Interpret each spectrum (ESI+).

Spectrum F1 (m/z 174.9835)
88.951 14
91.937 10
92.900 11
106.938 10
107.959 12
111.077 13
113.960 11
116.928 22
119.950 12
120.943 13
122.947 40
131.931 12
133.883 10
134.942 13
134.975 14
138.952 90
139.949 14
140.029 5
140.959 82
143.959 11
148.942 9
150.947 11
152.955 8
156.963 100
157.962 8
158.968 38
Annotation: Reads as inorganic or metal-containing ion. A better scan would help confirm this. Eluted at 1.7 min.

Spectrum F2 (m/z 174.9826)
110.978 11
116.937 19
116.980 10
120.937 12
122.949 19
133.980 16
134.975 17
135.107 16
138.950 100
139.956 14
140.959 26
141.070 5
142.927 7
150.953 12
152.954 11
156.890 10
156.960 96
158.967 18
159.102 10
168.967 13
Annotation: Reads as inorganic or metal-containing ion. A better scan would help confirm this. Eluted at 2.2 min.

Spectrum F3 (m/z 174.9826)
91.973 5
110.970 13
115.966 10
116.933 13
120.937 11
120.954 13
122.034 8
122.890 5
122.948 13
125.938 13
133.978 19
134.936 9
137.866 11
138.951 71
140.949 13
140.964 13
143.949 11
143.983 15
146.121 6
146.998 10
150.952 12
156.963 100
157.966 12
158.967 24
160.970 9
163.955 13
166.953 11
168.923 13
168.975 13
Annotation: Reads as inorganic or metal-containing ion. A better scan would help confirm this. Eluted at 2.7 min.

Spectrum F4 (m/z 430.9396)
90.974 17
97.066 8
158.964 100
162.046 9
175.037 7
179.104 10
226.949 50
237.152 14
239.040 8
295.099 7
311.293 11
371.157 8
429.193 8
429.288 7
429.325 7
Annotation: Reads as inorganic or metal-containing ion. Eluted at 9.4 min.

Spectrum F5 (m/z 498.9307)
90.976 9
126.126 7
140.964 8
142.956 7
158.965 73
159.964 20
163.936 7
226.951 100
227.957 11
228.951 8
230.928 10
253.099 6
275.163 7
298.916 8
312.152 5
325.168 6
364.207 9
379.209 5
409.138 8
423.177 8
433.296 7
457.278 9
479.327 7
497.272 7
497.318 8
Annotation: Reads as inorganic or metal-containing ion. Eluted at 9.6 min.

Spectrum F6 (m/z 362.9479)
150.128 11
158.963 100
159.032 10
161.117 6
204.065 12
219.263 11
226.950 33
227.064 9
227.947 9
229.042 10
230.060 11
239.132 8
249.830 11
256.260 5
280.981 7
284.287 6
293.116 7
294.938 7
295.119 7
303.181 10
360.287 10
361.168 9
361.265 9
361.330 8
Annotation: Reads as inorganic or metal-containing ion. A better scan would help confirm this. Eluted at 9.7 min.

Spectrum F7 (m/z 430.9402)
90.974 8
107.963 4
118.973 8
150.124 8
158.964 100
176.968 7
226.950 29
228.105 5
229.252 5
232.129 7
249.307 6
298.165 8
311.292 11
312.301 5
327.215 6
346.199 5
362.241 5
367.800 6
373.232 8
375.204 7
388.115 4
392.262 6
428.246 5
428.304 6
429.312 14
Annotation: Reads as inorganic or metal-containing ion. A better scan would help confirm this. Eluted at 9.9 min.

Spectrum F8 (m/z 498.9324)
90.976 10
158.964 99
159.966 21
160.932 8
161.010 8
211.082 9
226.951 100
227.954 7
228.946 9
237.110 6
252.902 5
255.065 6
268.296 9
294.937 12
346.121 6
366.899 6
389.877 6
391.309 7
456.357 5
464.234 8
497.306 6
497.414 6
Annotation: Reads as inorganic or metal-containing ion. Eluted at 10.2 min.

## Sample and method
Sample origin: Acropora yongei
Acquired on: maXis
Study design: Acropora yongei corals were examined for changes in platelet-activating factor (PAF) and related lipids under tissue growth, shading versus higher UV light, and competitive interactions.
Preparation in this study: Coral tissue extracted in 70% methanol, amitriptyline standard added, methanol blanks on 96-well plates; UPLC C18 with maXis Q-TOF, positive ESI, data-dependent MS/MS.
This injection: extract: 70% methanol; material: coral tissue extract; method: C18 UPLC, positive ESI, maXis Q-TOF
Title: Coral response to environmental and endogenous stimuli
Keywords: coral, bleaching, growth, ontogeny
Accession: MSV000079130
